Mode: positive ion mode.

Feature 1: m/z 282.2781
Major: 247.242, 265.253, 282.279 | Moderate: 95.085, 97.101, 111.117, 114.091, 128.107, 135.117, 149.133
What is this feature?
Tentatively the lipid FA 18:1 amide (C18H35NO, [M+H]+). Confidence 0.61. RT = 3693 s.
Peak formulas, by exact mass: 95.085: C7H11+; 97.101: C7H13+; 111.117: C8H15+; 114.091: C6H12NO+; 128.107: C7H14NO+; 135.117: C10H15+; 149.133: C11H17+; 247.242: C18H31+ (loss of H2O + NH3); 265.253: C18H33O+ (loss of NH3); 282.279: C18H36NO+ precursor

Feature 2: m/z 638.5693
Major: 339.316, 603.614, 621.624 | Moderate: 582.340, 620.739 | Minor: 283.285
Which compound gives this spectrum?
Tentative composition C39H76NO5+. This scan alone may not settle the call. Much of the strong signal is not assigned to this ion. RT = 3689 s

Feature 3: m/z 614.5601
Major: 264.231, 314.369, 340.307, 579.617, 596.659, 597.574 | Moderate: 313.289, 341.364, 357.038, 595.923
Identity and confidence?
Reads as inorganic or metal-containing ion. This scan alone may not settle the call. Confidence 0.78. RT = 3692 s

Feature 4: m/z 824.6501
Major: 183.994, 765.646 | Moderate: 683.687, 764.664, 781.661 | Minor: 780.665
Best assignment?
Tentative composition C48H91NO7P+. This scan alone may not settle the call. RT = 3710 s

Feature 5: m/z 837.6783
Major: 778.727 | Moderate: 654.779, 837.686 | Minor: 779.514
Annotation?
The ion is C47H95N2NaO6P+. This scan alone may not settle the call. Much of the strong signal is not assigned to this ion. RT = 3702 s

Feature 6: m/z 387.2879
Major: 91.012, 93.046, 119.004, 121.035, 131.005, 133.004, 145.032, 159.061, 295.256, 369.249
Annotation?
The ion is C25H39O3+. This scan alone may not settle the call. Much of the strong signal is not assigned to this ion. RT = 3698 s

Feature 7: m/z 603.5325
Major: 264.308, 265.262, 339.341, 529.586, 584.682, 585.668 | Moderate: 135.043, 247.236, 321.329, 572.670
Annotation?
Tentative composition C39H71O4+. Much of the strong signal is not assigned to this ion. RT = 3696 s

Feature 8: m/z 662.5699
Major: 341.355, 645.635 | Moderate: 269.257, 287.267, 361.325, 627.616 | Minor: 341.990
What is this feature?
Tentative composition C41H76NO5+. Another ion of the same compound would help confirm this. Much of the strong signal is not assigned to this ion. RT = 3704 s

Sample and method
Source: Homo sapiens
MS platform: LTQ Orbitrap Velos
Preparation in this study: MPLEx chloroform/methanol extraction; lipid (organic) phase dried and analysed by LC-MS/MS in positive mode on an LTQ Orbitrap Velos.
Time: 18 hours
Material: Calu-3 2B4 cells
Method: lipidomics, positive mode
Treatment: MERS-CoV delta35 mutant infection
Study: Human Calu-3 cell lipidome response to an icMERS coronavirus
